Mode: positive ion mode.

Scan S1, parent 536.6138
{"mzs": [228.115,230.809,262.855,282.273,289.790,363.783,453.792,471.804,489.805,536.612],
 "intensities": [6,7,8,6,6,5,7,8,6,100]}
Ion formula probably C37H78N+. This scan alone may not settle the call. Retention time: 587 s.

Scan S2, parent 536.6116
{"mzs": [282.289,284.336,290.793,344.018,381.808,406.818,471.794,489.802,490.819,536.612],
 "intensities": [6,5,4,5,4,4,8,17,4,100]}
Ion formula probably C37H78N+. This scan alone may not settle the call. Retention time: 588 s.

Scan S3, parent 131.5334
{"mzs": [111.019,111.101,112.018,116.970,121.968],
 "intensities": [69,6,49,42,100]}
Likely inorganic or metal-containing ion. This scan alone may not settle the call. Retention time: 588 s.

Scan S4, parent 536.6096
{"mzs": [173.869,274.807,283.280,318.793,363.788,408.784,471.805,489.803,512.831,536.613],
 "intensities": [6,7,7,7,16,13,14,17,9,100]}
Ion formula probably C37H78N+. This scan alone may not settle the call. Retention time: 589 s.

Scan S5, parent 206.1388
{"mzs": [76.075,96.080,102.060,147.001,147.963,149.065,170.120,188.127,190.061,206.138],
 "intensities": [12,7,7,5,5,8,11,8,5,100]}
[M+H]+ of C9H19NO4; a weak lead is Dexpanthenol, CC(C)(CO)C(O)C(=O)NCCCO or something close to it. Retention time: 592 s.

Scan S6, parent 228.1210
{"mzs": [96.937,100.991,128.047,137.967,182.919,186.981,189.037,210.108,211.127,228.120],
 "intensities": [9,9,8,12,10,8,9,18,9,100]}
Ion formula C9H19NNaO4+; adduct and structure open. Another ion of the same compound would help confirm this. Retention time: 592 s.

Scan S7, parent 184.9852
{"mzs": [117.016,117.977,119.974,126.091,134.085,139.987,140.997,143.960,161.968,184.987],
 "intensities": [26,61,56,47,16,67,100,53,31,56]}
Likely inorganic or metal-containing ion. This scan alone may not settle the call. Retention time: 592 s.

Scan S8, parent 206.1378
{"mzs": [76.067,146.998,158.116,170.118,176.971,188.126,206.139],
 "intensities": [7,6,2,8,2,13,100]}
Ion formula C9H20NO4+; adduct and structure open. This scan alone may not settle the call. Retention time: 593 s.

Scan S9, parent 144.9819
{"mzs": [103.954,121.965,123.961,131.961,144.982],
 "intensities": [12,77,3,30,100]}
Likely inorganic or metal-containing ion. Retention time: 595 s.

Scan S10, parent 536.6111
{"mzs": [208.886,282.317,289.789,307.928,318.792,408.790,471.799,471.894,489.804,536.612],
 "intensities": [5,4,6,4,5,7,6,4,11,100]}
Ion formula probably C37H78N+. This scan alone may not settle the call. Retention time: 595 s.

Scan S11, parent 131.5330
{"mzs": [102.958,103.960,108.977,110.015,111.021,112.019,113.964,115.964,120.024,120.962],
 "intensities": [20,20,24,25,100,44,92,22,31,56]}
Likely inorganic or metal-containing ion. This scan alone may not settle the call. Retention time: 598 s.

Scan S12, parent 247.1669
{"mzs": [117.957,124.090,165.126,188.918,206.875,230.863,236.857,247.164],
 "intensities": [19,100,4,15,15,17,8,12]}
Ion formula C12H19N6+; adduct and structure open. This scan alone may not settle the call. Much of the strong signal is not assigned to this ion. Retention time: 598 s.

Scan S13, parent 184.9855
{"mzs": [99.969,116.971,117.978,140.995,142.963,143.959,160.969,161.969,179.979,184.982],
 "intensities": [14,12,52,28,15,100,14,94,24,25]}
Likely inorganic or metal-containing ion. Retention time: 599 s.

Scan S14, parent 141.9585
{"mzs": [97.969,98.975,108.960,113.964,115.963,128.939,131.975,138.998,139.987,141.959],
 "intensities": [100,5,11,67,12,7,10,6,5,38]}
Likely inorganic or metal-containing ion. Retention time: 599 s.

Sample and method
Source: Homo sapiens
MS platform: maXis
Preparation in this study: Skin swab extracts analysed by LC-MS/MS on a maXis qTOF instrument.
This injection: material: skin swab extract
Study: skin swabs
Keywords: skin swabs, lesions
Repository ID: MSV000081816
